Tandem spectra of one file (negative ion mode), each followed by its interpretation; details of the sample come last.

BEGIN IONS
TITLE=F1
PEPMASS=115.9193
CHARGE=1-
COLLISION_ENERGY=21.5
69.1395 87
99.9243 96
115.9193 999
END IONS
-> Reads as inorganic or metal-containing ion. A better scan would help confirm this. Confidence 0.78. Retention time: 390 s.

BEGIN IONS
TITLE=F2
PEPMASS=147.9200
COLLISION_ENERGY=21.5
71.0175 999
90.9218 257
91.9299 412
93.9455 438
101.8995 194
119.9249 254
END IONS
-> Reads as inorganic or metal-containing ion. Confidence 0.80. Retention time: 390 s.

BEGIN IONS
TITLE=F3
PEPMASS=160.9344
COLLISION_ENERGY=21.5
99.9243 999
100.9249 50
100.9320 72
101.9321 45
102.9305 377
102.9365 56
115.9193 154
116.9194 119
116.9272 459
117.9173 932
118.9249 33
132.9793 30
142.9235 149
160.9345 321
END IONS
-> Reads as inorganic or metal-containing ion. Confidence 0.80. The spectrum may be mixed. Retention time: 390 s.

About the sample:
Organism or sample type: Solanum lycopersicum
Acquired on: Thermo Q Exactive Plus Orbitrap
Study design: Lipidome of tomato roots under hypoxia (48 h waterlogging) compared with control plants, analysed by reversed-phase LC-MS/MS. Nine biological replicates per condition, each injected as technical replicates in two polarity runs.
Sample metadata: strain: Moneymaker; method: C30 reversed phase, negative mode; material: roots; extract: isopropanol/chloroform/methanol lipid extraction; treatment: hypoxia (48 h waterlogging)
Study: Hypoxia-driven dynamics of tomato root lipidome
